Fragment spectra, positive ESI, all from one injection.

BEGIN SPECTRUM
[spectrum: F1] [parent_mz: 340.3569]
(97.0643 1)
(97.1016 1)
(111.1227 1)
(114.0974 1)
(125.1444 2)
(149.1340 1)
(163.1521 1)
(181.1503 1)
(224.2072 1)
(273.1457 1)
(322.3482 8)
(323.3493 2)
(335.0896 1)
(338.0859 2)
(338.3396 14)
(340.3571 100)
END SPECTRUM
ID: Composition C22H46NO+; not identified further. tR 9.3 min.

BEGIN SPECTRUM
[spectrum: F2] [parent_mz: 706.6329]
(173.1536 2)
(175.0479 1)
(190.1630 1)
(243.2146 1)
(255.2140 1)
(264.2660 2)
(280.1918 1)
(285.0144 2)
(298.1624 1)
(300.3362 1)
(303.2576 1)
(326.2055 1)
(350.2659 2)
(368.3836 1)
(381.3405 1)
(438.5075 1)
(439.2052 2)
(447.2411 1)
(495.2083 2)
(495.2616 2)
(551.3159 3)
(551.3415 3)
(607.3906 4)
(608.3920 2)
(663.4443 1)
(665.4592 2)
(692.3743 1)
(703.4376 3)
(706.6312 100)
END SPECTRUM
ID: Composition C42H85NNaO5+; not identified further. Another ion of the same compound would help confirm this. tR 9.2 min.

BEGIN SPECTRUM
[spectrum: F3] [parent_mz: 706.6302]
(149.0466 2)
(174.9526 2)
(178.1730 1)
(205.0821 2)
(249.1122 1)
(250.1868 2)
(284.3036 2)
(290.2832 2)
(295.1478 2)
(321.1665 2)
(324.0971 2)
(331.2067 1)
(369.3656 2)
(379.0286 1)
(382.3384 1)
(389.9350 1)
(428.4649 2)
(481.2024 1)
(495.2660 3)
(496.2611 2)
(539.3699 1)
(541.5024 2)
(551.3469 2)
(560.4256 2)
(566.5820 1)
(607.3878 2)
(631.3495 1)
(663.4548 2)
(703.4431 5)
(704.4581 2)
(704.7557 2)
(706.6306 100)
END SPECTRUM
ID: Composition C42H85NNaO5+; not identified further. Another ion of the same compound would help confirm this. tR 9.2 min.

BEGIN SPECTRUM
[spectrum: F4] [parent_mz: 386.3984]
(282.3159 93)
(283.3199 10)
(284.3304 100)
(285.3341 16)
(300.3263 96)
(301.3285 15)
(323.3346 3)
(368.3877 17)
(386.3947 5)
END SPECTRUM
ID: Likely formula C24H51NO2 ([M+H]+, ion C24H52NO2+). tR 9.3 min.
Peaks: m/z 282.3159 C19H40N+ (C5H12O2 lost) | m/z 284.3304 C19H42N+ (C5H10O2 lost) | m/z 300.3263 C19H42NO+ (C5H10O lost) | m/z 368.3877 C24H50NO+ (H2O lost)

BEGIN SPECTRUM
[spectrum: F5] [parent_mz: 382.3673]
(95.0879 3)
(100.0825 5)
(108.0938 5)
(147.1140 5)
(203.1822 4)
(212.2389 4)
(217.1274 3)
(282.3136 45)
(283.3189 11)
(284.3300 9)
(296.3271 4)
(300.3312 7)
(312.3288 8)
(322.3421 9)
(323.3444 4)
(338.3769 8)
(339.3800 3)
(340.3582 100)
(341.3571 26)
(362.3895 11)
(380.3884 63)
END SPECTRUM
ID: Composition C24H48NO2+; not identified further. A better scan would help confirm this. tR 9.4 min.

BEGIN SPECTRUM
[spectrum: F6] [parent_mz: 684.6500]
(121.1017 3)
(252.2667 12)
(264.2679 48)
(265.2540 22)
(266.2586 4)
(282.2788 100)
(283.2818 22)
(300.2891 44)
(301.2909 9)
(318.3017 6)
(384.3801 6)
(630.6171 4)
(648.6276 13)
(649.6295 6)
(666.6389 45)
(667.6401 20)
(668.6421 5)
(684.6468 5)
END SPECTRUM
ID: Tentatively the lipid Cer 42:0;O4 (C42H85NO5, [M+H]+). tR 9.1 min.
Peaks: m/z 264.2679 C18H34N+ | m/z 265.2540 C18H33O+ | m/z 282.2788 C18H36NO+ | m/z 300.2891 C18H38NO2+ | m/z 318.3017 C18H40NO3+ | m/z 648.6276 C42H82NO3+ (2 H2O lost) | m/z 666.6389 C42H84NO4+ (H2O lost) | m/z 684.6468 precursor

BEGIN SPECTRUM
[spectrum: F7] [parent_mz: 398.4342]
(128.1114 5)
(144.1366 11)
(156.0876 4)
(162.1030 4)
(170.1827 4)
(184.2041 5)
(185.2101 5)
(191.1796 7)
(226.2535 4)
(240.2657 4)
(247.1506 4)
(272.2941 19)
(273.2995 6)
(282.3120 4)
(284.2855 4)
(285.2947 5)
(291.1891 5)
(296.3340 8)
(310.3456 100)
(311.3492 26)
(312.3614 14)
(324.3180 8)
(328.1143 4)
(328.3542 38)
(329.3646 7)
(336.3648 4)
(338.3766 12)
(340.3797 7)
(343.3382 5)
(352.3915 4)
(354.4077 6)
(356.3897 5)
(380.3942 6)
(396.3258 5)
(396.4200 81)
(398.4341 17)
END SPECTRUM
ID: Ion formula probably C26H56NO+. A better scan would help confirm this. tR 9.4 min.

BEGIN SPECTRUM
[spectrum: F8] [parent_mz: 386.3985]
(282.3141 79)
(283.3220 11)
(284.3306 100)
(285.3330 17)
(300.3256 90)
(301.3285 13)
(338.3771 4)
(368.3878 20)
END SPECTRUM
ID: Likely formula C24H51NO2 ([M+H]+, ion C24H52NO2+). tR 9.4 min.
Peaks: m/z 284.3306 C19H42N+ (C5H10O2 lost) | m/z 300.3256 C19H42NO+ (C5H10O lost) | m/z 368.3878 C24H50NO+ (H2O lost)

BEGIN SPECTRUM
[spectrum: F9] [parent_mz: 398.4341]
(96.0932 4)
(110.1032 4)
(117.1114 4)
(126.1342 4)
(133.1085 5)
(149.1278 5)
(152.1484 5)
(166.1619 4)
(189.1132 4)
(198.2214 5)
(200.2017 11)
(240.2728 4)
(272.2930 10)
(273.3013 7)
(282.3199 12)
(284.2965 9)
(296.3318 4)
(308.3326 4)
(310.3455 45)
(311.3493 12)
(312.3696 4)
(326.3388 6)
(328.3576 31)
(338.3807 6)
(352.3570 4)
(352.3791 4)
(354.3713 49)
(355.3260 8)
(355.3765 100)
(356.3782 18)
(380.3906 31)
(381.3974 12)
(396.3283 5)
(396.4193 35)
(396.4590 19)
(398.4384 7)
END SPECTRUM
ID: Ion formula probably C26H56NO+. A better scan would help confirm this. tR 9.3 min.

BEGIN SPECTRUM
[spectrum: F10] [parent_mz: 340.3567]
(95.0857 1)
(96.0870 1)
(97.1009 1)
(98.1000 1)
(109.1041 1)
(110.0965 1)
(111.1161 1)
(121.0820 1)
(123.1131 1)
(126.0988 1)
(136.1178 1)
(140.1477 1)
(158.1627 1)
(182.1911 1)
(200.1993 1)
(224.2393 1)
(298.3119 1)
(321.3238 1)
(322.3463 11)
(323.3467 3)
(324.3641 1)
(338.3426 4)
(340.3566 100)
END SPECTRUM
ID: Likely formula C22H45NO ([M+H]+, ion C22H46NO+). tR 9.3 min.
Possible structures for C22H45NO [M+H]+ (probability): 2-[[(Z)-icos-11-enyl]amino]ethanol, CCCCCCCCC=CCCCCCCCCCCNCCO, p=0.28 | 3-(nonadec-1-enylamino)propan-1-ol, CCCCCCCCCCCCCCCCCC=CNCCCO, p=0.06 | CCCCCCCCCCCCCCCCC1CCC(O)C(C)N1 (in silico), p=0.03 | none of these, p=0.63
Peaks: m/z 95.0857 C7H11+ | m/z 97.1009 C7H13+ | m/z 110.0965 C7H12N+ | m/z 182.1911 C12H24N+ (C10H22O lost) | m/z 224.2393 C15H30N+ (C7H16O lost) | m/z 298.3119 C19H40NO+ (C3H6 lost) | m/z 322.3463 C22H44N+ (H2O lost) | m/z 340.3566 precursor

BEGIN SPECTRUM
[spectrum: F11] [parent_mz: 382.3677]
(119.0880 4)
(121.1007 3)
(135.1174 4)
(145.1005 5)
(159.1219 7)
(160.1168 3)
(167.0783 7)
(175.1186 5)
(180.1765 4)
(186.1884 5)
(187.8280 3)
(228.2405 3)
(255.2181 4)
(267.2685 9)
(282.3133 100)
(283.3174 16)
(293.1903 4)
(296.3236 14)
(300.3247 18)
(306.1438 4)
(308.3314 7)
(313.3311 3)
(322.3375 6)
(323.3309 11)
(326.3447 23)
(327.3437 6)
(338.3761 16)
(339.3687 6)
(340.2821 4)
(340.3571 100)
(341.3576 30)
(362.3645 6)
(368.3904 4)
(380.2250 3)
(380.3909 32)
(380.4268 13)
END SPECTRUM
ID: Composition C24H48NO2+; not identified further. A better scan would help confirm this. tR 9.3 min.

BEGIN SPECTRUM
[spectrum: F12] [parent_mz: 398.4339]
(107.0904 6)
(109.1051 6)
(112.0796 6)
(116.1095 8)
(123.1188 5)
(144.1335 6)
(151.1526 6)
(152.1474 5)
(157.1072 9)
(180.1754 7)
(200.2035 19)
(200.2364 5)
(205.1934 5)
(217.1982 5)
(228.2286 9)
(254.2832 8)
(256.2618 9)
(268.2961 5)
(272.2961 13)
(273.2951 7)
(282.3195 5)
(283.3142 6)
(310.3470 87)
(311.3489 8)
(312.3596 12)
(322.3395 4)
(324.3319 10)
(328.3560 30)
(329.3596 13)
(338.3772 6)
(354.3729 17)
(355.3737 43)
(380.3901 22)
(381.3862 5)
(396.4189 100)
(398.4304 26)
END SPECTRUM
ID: Ion formula probably C26H56NO+. A better scan would help confirm this. tR 9.3 min.

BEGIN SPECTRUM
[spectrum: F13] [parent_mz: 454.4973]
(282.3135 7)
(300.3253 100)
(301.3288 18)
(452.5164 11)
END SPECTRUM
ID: Ion formula probably C30H64NO+. tR 9.3 min.
Peaks: m/z 300.3253 C19H42NO+ (C11H22 lost)

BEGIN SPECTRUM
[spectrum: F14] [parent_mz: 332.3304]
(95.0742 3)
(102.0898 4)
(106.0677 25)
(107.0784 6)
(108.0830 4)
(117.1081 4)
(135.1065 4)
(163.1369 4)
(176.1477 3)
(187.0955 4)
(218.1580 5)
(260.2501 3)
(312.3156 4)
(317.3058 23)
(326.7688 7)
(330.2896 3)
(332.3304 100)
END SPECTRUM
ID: Ion formula probably C23H42N+. tR 9.3 min.

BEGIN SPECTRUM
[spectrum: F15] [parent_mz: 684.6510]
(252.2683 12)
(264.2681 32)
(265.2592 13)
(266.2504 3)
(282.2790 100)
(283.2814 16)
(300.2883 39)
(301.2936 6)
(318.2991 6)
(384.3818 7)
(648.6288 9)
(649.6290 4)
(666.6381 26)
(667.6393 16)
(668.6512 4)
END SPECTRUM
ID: Tentatively the lipid Cer 42:0;O4 (C42H85NO5, [M+H]+). tR 9.1 min.
Peaks: m/z 252.2683 C17H34N+ | m/z 264.2681 C18H34N+ | m/z 282.2790 C18H36NO+ | m/z 648.6288 C42H82NO3+ (2 H2O lost) | m/z 666.6381 C42H84NO4+ (H2O lost)

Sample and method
Mass spectrometer: maXis
Run type: blank
Method: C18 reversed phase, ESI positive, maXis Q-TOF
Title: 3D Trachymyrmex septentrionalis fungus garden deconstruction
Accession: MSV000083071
